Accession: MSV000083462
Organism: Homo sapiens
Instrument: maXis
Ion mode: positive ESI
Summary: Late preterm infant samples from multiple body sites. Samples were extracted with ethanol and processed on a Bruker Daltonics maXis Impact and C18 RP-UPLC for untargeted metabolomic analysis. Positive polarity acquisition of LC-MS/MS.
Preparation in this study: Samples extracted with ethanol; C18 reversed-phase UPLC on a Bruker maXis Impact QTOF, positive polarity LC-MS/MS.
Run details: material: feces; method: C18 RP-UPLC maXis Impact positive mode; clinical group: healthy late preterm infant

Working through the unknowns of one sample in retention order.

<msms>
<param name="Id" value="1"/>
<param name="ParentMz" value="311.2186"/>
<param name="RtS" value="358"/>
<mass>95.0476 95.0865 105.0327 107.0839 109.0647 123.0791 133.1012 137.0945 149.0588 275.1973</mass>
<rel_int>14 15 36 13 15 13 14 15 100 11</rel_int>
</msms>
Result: The ion is C18H31O4+. This scan alone may not settle the call. (p = 0.97).
Annotated peaks: 149.0588 C9H9O2+ (C9H22O2 lost) | 133.1012 C10H13+ (C8H18O4 lost) | 123.0791 C8H11O+ (C10H20O3 lost) | 109.0647 C7H9O+ | 105.0327 C7H5O+ | 95.0865 C7H11+ | 95.0476 C6H7O+

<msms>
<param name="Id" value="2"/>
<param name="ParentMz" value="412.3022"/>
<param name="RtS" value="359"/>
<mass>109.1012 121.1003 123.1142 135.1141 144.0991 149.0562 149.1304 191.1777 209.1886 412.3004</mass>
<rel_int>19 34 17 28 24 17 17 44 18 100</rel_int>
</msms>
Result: Unknown.

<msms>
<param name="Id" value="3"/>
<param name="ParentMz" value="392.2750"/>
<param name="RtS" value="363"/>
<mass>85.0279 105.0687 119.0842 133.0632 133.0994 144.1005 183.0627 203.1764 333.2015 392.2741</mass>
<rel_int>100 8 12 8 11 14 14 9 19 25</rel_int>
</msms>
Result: Ion formula probably C21H39NNaO4+. Another ion of the same compound would help confirm this. (p = 0.89).
Annotated peaks: 392.2741 precursor | 333.2015 C18H30NaO4+ (C3H9N lost) | 183.0627 C7H12NaO4+ | 133.0632 C7H10NaO+

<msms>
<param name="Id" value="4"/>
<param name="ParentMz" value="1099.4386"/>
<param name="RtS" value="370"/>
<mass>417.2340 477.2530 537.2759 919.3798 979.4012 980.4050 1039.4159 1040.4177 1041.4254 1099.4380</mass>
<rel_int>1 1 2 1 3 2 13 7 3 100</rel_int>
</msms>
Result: Losses from the precursor: C2H4O2 to 1039.4159, C6H12O6 to 919.3798.

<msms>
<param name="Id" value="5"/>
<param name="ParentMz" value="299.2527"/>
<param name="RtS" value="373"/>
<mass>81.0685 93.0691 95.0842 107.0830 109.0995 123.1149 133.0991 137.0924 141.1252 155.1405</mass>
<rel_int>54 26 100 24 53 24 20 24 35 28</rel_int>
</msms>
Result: Unassigned.

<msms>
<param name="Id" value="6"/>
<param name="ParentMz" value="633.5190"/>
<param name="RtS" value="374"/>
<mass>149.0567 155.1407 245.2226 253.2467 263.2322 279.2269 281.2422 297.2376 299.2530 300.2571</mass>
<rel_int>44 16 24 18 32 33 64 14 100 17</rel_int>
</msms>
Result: No annotation.

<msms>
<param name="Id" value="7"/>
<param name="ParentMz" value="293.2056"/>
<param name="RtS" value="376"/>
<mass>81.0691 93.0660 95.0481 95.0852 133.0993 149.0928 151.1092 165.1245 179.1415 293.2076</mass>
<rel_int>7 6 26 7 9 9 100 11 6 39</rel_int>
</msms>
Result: Candidate ion formulas, none certain: C13H29N2O5+ 0.45.

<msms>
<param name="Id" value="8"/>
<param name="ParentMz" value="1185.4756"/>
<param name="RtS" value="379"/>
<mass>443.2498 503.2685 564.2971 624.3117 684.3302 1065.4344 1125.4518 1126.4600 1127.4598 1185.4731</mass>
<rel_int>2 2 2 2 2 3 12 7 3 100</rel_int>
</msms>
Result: Losses from the precursor: C2H4O2 to 1125.4518.

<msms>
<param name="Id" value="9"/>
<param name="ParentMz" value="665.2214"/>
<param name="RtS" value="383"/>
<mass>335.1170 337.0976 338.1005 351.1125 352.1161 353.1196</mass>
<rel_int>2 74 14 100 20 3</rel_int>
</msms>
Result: Candidate ion formulas, none certain: C35H37O13+ 0.12.

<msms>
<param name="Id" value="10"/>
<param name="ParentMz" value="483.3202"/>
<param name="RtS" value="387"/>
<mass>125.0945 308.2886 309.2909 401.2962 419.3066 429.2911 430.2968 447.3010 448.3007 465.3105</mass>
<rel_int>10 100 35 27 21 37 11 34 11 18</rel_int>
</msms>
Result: Losses from the precursor: H2O to 465.3105, 2 H2O to 447.3010, 3 H2O to 429.2911, CH2O2 + H2O to 419.3066.

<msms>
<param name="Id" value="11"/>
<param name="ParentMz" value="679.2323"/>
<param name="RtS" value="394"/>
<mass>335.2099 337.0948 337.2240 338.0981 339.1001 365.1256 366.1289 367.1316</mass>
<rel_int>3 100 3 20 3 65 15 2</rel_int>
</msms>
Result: Candidate ion formulas, none certain: C43H35O8+ 0.13.

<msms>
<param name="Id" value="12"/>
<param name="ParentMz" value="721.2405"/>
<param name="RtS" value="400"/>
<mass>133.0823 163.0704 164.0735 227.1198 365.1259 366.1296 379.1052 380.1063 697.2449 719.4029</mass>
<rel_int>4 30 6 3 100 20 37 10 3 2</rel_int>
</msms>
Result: Ion formula probably C32H42NaO17+. This scan alone may not settle the call. (p = 0.64)

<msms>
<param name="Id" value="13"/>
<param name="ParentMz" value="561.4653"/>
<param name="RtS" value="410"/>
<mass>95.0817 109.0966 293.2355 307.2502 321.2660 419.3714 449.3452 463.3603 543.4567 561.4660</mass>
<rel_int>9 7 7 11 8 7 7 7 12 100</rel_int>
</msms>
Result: Losses from the precursor: H2O to 543.4567.

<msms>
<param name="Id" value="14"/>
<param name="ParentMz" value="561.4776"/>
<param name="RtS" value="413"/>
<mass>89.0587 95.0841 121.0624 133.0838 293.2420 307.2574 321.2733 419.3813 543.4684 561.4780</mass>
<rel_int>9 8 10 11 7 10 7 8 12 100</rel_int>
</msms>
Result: Losses from the precursor: H2O to 543.4684. Fragments with one fitting formula: 89.0587 C4H9O2+. Often a marker: 89.0587 (polyethylene glycol unit); isomers are possible.

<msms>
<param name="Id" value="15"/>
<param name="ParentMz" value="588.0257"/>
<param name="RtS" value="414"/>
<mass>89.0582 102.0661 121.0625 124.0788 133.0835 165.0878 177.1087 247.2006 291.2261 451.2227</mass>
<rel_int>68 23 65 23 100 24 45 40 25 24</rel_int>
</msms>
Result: Fragments with one fitting formula: 89.0582 C4H9O2+. Often a marker: 89.0582 (polyethylene glycol unit); isomers are possible.

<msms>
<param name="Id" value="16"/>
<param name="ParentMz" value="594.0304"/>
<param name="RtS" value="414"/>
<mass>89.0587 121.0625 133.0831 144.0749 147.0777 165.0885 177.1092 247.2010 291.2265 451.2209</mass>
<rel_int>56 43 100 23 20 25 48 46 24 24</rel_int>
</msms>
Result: Fragments with one fitting formula: 89.0587 C4H9O2+. Often a marker: 89.0587 (polyethylene glycol unit); isomers are possible.

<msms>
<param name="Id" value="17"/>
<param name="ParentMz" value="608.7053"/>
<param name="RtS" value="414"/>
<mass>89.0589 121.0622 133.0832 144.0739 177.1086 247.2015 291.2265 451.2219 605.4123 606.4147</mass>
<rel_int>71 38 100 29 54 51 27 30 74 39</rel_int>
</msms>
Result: Fragments with one fitting formula: 89.0589 C4H9O2+. Often a marker: 89.0589 (polyethylene glycol unit); isomers are possible.

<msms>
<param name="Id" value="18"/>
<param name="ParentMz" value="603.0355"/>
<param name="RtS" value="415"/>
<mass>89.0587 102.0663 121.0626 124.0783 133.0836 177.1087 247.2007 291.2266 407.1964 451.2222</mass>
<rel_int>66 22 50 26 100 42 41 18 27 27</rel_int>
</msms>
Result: Fragments with one fitting formula: 89.0587 C4H9O2+. Often a marker: 89.0587 (polyethylene glycol unit); isomers are possible.

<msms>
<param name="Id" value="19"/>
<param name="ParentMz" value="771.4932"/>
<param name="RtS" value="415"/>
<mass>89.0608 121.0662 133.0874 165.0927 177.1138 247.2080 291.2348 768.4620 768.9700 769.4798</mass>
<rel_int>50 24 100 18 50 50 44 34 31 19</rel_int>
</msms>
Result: Fragments with one fitting formula: 89.0608 C4H9O2+. Often a marker: 89.0608 (polyethylene glycol unit); isomers are possible.

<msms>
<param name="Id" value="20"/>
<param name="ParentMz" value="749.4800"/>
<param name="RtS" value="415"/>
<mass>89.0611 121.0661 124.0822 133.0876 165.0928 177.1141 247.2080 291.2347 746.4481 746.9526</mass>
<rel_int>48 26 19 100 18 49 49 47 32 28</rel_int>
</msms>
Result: Fragments with one fitting formula: 89.0611 C4H9O2+. Often a marker: 89.0611 (polyethylene glycol unit); isomers are possible.

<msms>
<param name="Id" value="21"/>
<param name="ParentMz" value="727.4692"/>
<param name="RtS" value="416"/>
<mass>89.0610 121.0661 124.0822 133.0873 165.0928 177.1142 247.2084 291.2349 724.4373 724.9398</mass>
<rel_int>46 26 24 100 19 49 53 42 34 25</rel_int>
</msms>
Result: Fragments with one fitting formula: 89.0610 C4H9O2+. Often a marker: 89.0610 (polyethylene glycol unit); isomers are possible.

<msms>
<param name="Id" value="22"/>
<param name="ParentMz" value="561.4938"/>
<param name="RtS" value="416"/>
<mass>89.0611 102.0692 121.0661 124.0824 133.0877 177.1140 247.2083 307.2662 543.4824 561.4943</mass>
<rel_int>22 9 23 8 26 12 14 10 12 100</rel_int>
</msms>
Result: The ion is C36H65O4+. This scan alone may not settle the call. (p = 0.97).
Annotated peaks: 561.4943 precursor | 543.4824 C36H63O3+ (H2O lost) | 307.2662 C20H35O2+ | 247.2083 C17H27O+ | 121.0661 C8H9O+

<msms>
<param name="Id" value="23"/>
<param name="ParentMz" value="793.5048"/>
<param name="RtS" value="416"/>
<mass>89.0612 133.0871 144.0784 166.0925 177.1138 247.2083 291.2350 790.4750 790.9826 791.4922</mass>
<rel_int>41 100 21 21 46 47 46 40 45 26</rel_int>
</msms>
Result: Fragments with one fitting formula: 89.0612 C4H9O2+. Often a marker: 89.0612 (polyethylene glycol unit); isomers are possible.

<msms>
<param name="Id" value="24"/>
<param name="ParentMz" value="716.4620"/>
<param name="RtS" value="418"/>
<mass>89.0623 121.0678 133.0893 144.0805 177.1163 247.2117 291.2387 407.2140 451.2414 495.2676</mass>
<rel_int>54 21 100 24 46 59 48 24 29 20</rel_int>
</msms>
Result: Unassigned.

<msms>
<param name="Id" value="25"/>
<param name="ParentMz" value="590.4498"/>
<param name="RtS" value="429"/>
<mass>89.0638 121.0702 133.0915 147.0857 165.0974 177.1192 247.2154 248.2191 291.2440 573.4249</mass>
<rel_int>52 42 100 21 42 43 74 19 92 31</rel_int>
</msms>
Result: Ion formula probably C35H60NO6+. This spectrum alone may not be enough to confirm it.

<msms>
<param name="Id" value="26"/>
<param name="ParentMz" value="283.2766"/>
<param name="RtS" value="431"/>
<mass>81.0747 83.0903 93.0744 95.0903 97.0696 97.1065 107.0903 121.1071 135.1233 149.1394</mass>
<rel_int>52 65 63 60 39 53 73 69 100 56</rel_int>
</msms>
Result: No confident match or formula.

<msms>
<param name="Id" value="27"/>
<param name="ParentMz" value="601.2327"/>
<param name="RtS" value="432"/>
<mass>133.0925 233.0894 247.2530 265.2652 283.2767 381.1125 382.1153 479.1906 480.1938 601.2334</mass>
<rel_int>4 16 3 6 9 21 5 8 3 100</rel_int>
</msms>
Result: Not annotated.

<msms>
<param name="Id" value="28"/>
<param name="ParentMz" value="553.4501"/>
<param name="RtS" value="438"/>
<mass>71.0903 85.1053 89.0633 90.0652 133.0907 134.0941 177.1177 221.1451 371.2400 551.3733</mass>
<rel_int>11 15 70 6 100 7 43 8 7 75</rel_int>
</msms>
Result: Ion formula probably C28H61N2O8+. Another ion of the same compound would help confirm this. Some main peaks are unassigned, so the spectrum may be mixed.

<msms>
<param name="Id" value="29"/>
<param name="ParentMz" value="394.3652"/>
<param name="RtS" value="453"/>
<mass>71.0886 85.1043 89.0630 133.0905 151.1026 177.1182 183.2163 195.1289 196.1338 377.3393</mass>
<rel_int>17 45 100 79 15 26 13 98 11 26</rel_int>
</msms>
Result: Losses from the precursor: NH3 to 377.3393.

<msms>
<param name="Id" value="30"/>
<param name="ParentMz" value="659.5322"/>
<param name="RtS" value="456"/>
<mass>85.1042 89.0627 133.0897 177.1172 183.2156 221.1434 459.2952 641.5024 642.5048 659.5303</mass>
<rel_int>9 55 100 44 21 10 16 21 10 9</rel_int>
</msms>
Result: Losses from the precursor: NH3 to 642.5048.

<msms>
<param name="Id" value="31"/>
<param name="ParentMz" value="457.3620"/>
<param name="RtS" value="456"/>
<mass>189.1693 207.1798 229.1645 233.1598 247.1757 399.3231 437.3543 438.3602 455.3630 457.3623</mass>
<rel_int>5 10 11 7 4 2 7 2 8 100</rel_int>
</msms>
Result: Losses from the precursor: HF to 437.3543.

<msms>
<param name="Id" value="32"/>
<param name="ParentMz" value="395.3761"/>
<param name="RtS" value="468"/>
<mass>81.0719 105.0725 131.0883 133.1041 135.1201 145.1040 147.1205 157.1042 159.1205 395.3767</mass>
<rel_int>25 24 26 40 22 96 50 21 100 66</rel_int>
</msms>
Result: Fragments with one fitting formula: 81.0719 C6H9+.

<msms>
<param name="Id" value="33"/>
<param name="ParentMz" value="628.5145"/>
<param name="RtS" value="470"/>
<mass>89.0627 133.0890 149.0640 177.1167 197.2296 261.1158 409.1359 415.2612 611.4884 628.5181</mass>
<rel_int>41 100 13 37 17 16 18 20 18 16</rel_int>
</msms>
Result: Losses from the precursor: NH3 to 611.4884.

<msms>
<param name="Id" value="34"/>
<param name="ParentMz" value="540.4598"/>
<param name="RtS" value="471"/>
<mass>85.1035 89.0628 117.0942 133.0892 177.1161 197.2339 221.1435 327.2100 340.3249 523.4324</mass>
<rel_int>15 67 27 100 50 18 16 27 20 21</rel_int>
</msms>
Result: Ion formula probably C32H62NO5+. This scan alone may not settle the call. (p = 0.68).
Annotated peaks: 523.4324 C32H59O5+ (NH3 lost) | 340.3249 C21H42NO2+
